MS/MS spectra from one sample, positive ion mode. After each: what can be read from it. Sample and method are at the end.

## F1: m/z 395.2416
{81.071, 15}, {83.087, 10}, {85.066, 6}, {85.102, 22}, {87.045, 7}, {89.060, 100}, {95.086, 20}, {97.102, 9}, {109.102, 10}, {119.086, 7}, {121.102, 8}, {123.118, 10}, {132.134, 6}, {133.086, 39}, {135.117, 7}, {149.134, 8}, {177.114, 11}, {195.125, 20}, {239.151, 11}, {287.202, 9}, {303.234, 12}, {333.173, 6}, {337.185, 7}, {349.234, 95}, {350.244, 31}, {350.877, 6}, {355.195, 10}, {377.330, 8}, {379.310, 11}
Small ions: 135.117 C10H15+, 133.086 C6H13O3+, 123.118 C9H15+, 119.086 C9H11+, 109.102 C8H13+, 95.086 C7H11+, 89.060 C4H9O2+, 87.045 C4H7O2+, 83.087 C6H11+, 81.071 C6H9+. Commonly read as 133.086 (polyethylene glycol unit), 89.060 (polyethylene glycol unit), though other structures fit. RT 344 s.

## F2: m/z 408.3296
{80.949, 3}, {81.071, 6} [C6H9+], {83.087, 3}, {84.996, 3}, {85.102, 18} [C6H13+], {89.060, 100}, {95.087, 5} [C7H11+], {97.102, 3}, {107.071, 3}, {109.103, 10} [C8H13+], {123.118, 5}, {133.086, 46}, {135.118, 4} [C10H15+], {145.103, 3}, {149.025, 6}, {151.097, 4} [C6H15O4+], {161.097, 3}, {177.113, 6}, {195.123, 46} [C8H19O5+], {196.129, 5}, {223.120, 3}, {251.050, 5}, {257.044, 31}, {258.053, 3}, {287.060, 3}, {363.311, 29} [C20H43O5+ (CH3NO lost)], {364.316, 5}
[M+NH4]+ of C21H42O6; a weak lead is 2-[2-[2-(2-dodecoxyethoxy)ethoxy]ethoxy]ethyl formate, CCCCCCCCCCCCOCCOCCOCCOCCOC=O or something close to it. Class: Carboxylic acids and derivatives. RT 344 s.
Chance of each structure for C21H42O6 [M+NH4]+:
- 2-[2-[2-(2-dodecoxyethoxy)ethoxy]ethoxy]ethyl formate, CCCCCCCCCCCCOCCOCCOCCOCCOC=O, p=53%
- other, p=47%

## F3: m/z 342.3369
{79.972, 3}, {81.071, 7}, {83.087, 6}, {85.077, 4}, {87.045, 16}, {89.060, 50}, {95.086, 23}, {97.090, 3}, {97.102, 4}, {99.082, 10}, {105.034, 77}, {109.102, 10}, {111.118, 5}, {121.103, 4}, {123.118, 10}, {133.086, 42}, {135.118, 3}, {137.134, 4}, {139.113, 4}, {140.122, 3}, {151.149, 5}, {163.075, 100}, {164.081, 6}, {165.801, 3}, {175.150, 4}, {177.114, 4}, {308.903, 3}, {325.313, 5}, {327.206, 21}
Tentative composition C21H44NO2+. RT 343 s.

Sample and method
Listed for the study as a whole: Homo sapiens, environmental samples
MS platform: Orbitrap (Q-Exactive)
Study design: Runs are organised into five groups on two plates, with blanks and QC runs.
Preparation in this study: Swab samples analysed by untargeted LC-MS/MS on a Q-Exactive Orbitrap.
Sample: material: swab
Accession: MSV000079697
